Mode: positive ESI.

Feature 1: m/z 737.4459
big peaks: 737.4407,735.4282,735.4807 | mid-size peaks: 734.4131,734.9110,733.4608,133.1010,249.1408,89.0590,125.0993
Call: By mass alone: 133.1010 C10H13+, 89.0590 C4H9O2+. Observed at 336 s.

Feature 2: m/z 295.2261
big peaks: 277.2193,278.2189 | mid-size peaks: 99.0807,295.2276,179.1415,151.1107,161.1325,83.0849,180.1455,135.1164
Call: Ion formula C18H31O3+; adduct and structure open. A better scan would help confirm this. Observed at 353 s.

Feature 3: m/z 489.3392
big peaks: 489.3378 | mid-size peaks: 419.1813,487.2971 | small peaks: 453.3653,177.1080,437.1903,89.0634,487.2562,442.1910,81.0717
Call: Ion formula C24H50NaO8+; adduct and structure open. Another ion of the same compound would help confirm this. Observed at 343 s.

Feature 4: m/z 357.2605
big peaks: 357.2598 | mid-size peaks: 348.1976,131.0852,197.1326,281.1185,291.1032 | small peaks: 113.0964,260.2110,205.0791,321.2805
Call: Ion formula C18H38NaO5+; adduct and structure open. Another ion of the same compound would help confirm this. Observed at 341 s.

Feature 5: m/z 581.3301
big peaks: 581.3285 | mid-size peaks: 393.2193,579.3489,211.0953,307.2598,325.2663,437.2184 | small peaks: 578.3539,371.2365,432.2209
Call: Ion formula C29H50NaO10+; adduct and structure open. A better scan would help confirm this. Observed at 369 s.

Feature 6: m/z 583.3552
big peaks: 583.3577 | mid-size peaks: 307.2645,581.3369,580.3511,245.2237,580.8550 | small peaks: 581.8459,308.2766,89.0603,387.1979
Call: By mass alone: 89.0603 C4H9O2+. Observed at 345 s.

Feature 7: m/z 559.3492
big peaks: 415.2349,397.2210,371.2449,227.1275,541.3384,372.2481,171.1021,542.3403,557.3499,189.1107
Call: Best ion formula, uncertain: C29H51O10+. Observed at 369 s.

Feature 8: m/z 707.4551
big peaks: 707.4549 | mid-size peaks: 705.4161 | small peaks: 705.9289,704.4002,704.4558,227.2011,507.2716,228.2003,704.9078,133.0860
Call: Best ion formula, uncertain: C34H68NaO13+. A better scan would help confirm this. Observed at 364 s.

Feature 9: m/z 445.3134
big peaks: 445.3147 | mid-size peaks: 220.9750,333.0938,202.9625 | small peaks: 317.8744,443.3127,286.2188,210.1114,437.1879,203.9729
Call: Ion formula C22H46NaO7+; adduct and structure open. Another ion of the same compound would help confirm this. Observed at 343 s.

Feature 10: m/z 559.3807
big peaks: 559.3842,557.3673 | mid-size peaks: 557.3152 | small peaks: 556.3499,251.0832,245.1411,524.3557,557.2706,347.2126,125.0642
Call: Not annotated. Observed at 330 s.

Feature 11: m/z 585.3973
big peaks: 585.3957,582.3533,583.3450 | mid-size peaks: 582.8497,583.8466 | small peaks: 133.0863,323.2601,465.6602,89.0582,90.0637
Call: Best ion formula, uncertain: C30H58NaO9+. This spectrum alone may not be enough to confirm it. Observed at 357 s.

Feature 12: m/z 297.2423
big peaks: 279.2313 [C18H31O2+ (H2O lost)],169.1243 | mid-size peaks: 280.2370,81.0696 [C6H9+],109.0998,123.1164 [C9H15+],125.0960 [C8H13O+],251.2353 [C17H31O+ (CH2O2 lost)],297.2400 [C18H33O3+ (precursor)],179.1418 [C12H19O+]
Call: Ion formula C18H33O3+; adduct and structure open. A better scan would help confirm this. Estimated probability 0.98. Observed at 368 s.

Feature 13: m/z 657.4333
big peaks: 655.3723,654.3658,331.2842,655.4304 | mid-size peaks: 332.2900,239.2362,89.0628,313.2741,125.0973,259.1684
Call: Best ion formula, uncertain: C39H61O8+. Another ion of the same compound would help confirm this. Much of the strong signal is not assigned to this ion. Observed at 335 s.

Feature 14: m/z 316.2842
big peaks: 316.2842 [C18H38NO3+ (precursor)],106.0858 [C4H12NO2+] | mid-size peaks: 88.0758 [C4H10NO+],255.2302 [C16H31O2+ (C2H7NO lost)],107.0875 | small peaks: 298.2740 [C18H36NO2+ (H2O lost)],95.0855 [C7H11+]
Call: Likely formula C18H37NO3 ([M+H]+, ion C18H38NO3+). A better scan would help confirm this. Estimated probability 0.78. Observed at 346 s.
Chance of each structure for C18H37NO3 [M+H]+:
- N,N-bis(2-hydroxyethyl)tetradecanamide, CCCCCCCCCCCCCC(=O)N(CCO)CCO 0.13
- other 0.87

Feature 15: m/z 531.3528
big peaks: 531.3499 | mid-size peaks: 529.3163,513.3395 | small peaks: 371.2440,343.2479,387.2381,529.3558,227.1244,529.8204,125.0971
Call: No annotation. Observed at 368 s.

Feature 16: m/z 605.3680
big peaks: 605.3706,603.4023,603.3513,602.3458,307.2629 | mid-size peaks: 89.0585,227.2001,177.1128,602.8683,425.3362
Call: Best ion formula, uncertain: C34H53O9+. A better scan would help confirm this. Observed at 340 s.

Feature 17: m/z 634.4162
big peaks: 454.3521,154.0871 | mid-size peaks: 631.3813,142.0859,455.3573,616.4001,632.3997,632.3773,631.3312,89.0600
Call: Mass differences fit C6H12O6 to 454.3521. By mass alone: 142.0859 C7H12NO2+, 89.0600 C4H9O2+. Observed at 350 s.

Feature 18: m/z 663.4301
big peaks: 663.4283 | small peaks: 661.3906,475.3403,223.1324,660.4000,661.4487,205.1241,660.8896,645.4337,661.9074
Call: Best ion formula, uncertain: C32H64NaO12+. Another ion of the same compound would help confirm this. Observed at 364 s.

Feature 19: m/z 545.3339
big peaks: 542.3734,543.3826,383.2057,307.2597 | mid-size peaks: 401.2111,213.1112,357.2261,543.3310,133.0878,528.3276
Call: Ion formula C28H49O10+; adduct and structure open. A better scan would help confirm this. Much of the strong signal is not assigned to this ion. Observed at 358 s.

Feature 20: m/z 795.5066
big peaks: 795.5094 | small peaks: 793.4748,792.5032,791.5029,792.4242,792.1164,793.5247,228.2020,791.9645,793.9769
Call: Ion formula C38H76NaO15+; adduct and structure open. Another ion of the same compound would help confirm this. Observed at 365 s.

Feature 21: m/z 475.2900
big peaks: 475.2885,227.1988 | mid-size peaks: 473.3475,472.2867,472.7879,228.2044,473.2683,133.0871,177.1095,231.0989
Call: Unknown. Observed at 362 s.

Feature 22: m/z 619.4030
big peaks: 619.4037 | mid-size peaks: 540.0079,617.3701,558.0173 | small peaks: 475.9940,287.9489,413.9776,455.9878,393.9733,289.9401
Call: Best ion formula, uncertain: C30H60NaO11+. A better scan would help confirm this. Observed at 364 s.

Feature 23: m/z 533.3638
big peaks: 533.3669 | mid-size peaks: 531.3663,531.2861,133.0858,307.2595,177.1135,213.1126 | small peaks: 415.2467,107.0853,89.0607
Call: By mass alone: 133.0858 C6H13O3+, 107.0853 C8H11+. Observed at 342 s.

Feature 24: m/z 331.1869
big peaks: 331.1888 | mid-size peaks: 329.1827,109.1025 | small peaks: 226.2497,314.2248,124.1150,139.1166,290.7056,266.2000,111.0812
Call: Best ion formula, uncertain: C18H28NaO4+. A better scan would help confirm this. Observed at 334 s.

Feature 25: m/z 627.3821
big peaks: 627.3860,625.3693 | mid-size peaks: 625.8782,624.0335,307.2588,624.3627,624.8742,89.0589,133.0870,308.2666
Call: By mass alone: 89.0589 C4H9O2+. Observed at 344 s.

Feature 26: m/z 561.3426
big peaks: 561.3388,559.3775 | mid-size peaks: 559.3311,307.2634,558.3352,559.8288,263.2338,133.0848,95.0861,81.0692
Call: Best ion formula, uncertain: C32H49O8+. A better scan would help confirm this. Observed at 344 s.

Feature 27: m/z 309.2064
big peaks: 193.1216 [C12H17O2+] | mid-size peaks: 291.1970,165.0896,293.2097,307.1831,300.1693,99.0816,292.1942,194.1217,263.2002 [C17H27O2+ (CH2O2 lost)]
Call: Tentatively the lipid FA 18:4;O2 (C18H28O4, [M+H]+). A better scan would help confirm this. Estimated probability 0.54. Observed at 335 s.

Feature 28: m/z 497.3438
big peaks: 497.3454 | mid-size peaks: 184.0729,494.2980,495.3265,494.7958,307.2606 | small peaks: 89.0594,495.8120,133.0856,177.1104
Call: By mass alone: 133.0856 C6H13O3+, 89.0594 C4H9O2+. Observed at 355 s.

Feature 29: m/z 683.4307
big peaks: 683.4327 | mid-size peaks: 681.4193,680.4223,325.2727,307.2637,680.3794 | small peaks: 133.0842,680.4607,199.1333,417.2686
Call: No confident match or formula. Observed at 370 s.

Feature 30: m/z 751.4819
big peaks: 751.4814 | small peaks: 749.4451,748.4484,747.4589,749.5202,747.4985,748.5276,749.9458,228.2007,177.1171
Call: Best ion formula, uncertain: C36H72NaO14+. A better scan would help confirm this. Observed at 363 s.

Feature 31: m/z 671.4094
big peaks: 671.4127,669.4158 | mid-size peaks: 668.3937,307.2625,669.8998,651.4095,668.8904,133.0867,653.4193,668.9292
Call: Best ion formula, uncertain: C37H60NaO9+. A better scan would help confirm this. Observed at 346 s.

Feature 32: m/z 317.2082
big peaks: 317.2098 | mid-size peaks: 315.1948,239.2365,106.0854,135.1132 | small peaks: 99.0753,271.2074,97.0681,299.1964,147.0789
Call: Best ion formula, uncertain: C18H30NaO3+. A better scan would help confirm this. Observed at 350 s.

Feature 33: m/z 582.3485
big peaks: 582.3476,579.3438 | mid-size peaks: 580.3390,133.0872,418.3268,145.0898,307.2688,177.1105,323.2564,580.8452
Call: Best ion formula, uncertain: C27H52NO12+. Observed at 354 s.

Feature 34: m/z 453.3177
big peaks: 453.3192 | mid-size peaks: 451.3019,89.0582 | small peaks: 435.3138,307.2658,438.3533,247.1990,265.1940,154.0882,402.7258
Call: Best ion formula, uncertain: C24H46NaO6+. Observed at 354 s.
